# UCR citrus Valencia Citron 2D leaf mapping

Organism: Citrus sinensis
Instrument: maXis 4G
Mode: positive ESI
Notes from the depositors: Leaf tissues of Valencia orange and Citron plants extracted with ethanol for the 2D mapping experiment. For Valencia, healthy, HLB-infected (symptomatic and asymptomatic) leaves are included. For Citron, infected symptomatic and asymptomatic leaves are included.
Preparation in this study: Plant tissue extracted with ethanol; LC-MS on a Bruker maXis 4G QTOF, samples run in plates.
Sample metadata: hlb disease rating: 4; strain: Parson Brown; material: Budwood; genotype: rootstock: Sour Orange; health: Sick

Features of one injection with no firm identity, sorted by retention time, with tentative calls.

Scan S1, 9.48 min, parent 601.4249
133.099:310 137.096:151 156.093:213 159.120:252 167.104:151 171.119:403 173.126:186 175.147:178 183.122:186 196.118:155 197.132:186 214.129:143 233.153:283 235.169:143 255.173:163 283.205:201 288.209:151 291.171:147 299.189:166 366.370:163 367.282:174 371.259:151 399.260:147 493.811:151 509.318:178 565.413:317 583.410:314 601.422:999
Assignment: Composition C40H57O4+; not identified further. A better scan would help confirm this. Some main peaks are unassigned, so the spectrum may be mixed.

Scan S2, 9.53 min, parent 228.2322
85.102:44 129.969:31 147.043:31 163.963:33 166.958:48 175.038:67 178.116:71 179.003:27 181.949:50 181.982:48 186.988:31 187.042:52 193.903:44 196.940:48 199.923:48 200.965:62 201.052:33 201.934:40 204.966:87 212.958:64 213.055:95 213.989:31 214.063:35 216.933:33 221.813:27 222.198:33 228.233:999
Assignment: Ion formula probably C14H30NO+. A better scan would help confirm this.

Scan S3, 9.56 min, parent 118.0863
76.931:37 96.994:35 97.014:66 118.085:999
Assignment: Composition C5H12NO2+; not identified further. A better scan would help confirm this.

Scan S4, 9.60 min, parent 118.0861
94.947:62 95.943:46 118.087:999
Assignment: Ion formula probably C5H12NO2+. A better scan would help confirm this.

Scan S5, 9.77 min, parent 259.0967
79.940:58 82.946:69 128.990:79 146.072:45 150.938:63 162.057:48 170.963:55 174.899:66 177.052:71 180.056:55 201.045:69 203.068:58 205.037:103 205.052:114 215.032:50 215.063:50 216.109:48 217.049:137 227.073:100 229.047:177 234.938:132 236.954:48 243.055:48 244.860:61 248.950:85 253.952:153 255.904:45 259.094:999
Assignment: Ion formula probably C15H15O4+.

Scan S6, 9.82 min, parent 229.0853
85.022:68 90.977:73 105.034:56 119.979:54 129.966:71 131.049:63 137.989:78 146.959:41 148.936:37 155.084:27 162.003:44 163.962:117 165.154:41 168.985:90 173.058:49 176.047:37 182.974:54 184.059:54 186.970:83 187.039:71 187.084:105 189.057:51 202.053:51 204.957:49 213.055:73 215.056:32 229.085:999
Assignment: Composition C14H13O3+; not identified further. A better scan would help confirm this.

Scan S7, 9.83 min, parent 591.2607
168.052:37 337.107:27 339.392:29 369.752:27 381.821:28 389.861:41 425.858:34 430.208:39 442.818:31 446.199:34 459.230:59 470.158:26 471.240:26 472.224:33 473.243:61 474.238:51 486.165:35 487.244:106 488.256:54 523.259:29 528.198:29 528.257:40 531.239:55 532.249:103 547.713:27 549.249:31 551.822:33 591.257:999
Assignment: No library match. Formula: undetermined. Precursor loses C2H2O to 549.249, C2H4O2 to 531.239.

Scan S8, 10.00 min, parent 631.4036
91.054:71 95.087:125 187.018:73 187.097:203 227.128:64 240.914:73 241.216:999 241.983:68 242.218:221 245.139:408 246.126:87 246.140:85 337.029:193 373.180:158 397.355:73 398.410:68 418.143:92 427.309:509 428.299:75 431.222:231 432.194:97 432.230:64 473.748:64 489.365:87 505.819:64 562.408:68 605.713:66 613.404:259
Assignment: Ion formula probably C33H59O11+. This ion alone may not settle the call.

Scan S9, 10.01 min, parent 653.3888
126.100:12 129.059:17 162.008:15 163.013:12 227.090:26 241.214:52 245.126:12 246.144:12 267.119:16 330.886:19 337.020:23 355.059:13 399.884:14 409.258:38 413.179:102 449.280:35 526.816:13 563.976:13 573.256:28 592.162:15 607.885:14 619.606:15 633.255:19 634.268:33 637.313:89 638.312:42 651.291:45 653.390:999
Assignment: Composition C33H58NaO11+; not identified further. A better scan would help confirm this.

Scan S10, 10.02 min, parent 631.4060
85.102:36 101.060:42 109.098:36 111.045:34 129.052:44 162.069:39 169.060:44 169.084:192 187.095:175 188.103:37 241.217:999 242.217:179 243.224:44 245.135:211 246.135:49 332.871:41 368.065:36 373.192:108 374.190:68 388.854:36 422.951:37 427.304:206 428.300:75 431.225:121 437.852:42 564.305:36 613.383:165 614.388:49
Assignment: Ion C33H59O11+, likely [M+H]+ of C33H58O11; structure open. This ion alone may not settle the call.
Peak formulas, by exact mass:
101.060: C5H9O2+
187.095: C9H15O4+
241.217: C15H29O2+
427.304: C24H43O6+
431.225: C21H35O9+

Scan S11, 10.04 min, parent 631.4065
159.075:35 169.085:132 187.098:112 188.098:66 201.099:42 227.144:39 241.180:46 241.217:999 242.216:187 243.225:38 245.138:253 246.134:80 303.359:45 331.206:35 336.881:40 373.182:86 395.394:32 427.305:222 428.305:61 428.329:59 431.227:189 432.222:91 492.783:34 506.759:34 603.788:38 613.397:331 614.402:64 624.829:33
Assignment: Ion C33H59O11+, likely [M+H]+ of C33H58O11; structure open. This ion alone may not settle the call.
Peak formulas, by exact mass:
169.085: C9H13O3+
187.098: C9H15O4+
241.180: C14H25O3+
241.217: C15H29O2+
245.138: C12H21O5+
373.182: C18H29O8+
427.305: C24H43O6+
431.227: C21H35O9+
613.397: C33H57O10+

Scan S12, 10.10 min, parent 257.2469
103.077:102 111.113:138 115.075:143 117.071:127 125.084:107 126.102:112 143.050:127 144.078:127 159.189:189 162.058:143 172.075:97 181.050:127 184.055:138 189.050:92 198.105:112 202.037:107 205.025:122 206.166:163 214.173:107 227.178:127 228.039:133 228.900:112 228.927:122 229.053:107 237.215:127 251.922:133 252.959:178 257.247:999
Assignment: Ion formula probably C16H33O2+. A better scan would help confirm this. Some main peaks are unassigned, so the spectrum may be mixed.

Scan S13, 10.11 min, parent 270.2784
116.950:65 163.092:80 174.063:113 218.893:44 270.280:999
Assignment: Ion formula probably C17H36NO+. A better scan would help confirm this.

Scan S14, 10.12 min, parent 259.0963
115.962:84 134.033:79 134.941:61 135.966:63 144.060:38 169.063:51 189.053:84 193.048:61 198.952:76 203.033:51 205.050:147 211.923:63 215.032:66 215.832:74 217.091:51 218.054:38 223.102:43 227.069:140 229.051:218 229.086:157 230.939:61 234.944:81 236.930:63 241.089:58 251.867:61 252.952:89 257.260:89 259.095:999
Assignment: Composition C15H15O4+; not identified further.

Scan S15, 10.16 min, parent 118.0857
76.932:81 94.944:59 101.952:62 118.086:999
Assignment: Ion formula probably C5H12NO2+.

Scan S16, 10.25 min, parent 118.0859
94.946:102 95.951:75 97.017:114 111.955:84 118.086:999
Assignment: Ion formula probably C5H12NO2+.

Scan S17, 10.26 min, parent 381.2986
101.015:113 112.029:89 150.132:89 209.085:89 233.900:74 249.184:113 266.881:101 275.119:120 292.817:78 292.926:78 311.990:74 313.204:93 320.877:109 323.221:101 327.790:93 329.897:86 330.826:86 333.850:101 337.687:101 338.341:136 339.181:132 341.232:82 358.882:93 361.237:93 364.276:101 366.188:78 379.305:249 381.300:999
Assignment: Ion formula probably C23H41O4+. A better scan would help confirm this.

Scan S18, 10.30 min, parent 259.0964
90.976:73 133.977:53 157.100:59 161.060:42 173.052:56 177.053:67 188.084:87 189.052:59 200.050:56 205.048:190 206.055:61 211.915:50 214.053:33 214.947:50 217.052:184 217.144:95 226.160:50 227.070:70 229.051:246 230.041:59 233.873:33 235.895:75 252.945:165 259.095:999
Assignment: Ion C15H15O4+, likely [M+H]+ of C15H14O4; structure open.

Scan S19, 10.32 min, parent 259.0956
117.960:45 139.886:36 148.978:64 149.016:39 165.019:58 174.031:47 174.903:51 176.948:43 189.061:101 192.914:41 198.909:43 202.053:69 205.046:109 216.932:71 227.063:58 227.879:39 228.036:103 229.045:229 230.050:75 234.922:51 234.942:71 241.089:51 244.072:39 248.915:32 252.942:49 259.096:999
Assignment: Composition C15H15O4+; not identified further. A better scan would help confirm this.
